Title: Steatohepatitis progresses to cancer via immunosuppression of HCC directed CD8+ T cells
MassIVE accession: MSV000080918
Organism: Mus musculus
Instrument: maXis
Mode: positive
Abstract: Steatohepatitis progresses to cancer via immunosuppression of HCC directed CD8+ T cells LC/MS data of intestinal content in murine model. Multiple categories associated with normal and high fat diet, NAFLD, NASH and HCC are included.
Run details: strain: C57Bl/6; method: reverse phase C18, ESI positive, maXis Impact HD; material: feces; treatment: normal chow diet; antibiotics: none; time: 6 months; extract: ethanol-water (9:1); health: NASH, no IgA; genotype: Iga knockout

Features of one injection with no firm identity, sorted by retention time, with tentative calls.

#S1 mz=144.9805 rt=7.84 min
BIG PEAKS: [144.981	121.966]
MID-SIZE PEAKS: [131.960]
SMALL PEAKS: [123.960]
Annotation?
Reads as inorganic or metal-containing ion. A better scan would help confirm this. Confidence 0.78.

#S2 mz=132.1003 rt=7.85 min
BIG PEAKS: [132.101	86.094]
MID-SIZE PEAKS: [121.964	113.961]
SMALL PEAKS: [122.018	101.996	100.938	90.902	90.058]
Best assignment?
The ion is C6H14NO2+. A better scan would help confirm this.

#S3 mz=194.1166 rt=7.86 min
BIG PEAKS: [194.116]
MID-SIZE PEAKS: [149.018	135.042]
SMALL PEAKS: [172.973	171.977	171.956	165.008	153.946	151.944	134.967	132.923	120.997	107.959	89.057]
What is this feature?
The ion is C11H16NO2+. A better scan would help confirm this.

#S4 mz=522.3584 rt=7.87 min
BIG PEAKS: [522.352 [precursor]	184.072 [C5H15NO4P+]]
MID-SIZE PEAKS: [507.495	339.292	124.999 [C2H6O4P+]	104.104]
SMALL PEAKS: [508.002	504.333	498.487	496.905	485.095	453.198	451.931	422.872	392.874	383.679	345.965	341.313	340.293	338.284	338.210 [C15H33NO5P+ (C11H20O2 lost)]	335.180	332.758	319.191	311.163 [C13H28O6P+]	295.849	284.919	265.961	262.931	228.916	225.037	183.191	181.022	176.975	172.994	161.941]
Which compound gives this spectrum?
Best ion formula, uncertain: C26H53NO7P+. Confidence 0.89.

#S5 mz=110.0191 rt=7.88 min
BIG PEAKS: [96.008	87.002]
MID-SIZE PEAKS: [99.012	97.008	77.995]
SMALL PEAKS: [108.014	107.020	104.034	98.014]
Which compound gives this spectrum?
Probably not a sample metabolite as such: magnesium adduct ion, MgC2H7O2Na+. Confidence 0.81.

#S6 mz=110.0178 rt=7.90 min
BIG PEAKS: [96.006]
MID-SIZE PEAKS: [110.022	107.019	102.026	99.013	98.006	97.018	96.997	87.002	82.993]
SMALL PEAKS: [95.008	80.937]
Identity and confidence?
Probably not a sample metabolite as such: magnesium adduct ion, MgC2H7O2Na+. A better scan would help confirm this. Confidence 0.80.

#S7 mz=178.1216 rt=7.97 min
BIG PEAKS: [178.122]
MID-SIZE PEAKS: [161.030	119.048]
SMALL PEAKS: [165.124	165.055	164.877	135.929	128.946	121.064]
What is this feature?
The ion is C11H16NO+. A better scan would help confirm this.

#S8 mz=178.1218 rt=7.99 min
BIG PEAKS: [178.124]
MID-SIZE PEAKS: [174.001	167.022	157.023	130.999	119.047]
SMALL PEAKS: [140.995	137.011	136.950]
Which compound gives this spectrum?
The ion is C11H16NO+. A better scan would help confirm this.

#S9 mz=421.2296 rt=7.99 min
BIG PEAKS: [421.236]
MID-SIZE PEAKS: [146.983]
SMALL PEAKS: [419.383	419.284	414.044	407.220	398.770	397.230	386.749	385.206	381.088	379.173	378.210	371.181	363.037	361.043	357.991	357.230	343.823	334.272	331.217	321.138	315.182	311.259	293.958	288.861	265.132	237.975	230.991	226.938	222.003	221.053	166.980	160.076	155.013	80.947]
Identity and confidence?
The ion is C18H39NaO7P+. A better scan would help confirm this.

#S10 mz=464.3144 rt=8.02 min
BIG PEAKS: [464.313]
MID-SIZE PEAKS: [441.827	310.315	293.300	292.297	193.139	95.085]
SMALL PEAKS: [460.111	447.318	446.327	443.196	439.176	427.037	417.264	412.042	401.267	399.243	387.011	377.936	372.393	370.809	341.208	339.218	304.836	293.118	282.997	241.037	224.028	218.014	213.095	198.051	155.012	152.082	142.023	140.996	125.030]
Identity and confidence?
A weak lead: LPE O-18:2, C23H46NO6P, [M+H]+.

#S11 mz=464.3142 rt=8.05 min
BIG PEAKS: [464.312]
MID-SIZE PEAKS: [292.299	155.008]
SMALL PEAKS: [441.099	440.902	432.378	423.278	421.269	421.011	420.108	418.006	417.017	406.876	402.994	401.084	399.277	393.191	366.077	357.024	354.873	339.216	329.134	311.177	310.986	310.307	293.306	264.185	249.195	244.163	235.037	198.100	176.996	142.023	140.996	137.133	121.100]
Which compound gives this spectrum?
The ion is C23H47NO6P+. A better scan would help confirm this.

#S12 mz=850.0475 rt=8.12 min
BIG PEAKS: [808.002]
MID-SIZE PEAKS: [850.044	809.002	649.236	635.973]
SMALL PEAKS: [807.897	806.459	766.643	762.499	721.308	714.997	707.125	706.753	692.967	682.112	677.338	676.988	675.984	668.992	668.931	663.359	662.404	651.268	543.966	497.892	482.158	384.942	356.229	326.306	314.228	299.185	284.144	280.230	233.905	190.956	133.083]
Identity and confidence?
Neutral losses: C3H6 to 808.002.

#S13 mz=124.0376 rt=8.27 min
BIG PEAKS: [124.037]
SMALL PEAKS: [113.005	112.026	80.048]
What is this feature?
Reads as inorganic or metal-containing ion. A better scan would help confirm this. Confidence 0.66.

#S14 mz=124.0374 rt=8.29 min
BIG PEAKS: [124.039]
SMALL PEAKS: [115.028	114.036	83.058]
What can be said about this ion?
Reads as inorganic or metal-containing ion. A better scan would help confirm this. Confidence 0.51.

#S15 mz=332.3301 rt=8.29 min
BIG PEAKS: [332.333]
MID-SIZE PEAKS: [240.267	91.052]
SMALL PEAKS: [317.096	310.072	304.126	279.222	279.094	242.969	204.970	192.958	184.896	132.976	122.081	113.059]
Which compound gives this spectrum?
[M]+ of C23H42N: Benzyl-dimethyl-tetradecylammonium, CCCCCCCCCCCCCC[N+](C)(C)Cc1ccccc1, or an isomer much like it.

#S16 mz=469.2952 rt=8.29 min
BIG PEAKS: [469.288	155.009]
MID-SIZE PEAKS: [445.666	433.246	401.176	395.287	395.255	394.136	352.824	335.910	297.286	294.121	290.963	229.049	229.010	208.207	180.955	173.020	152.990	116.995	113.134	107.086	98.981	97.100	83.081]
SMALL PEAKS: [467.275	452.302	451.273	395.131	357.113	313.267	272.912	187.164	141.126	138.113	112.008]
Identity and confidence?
Best ion formula, uncertain: C22H46O8P+. A better scan would help confirm this.
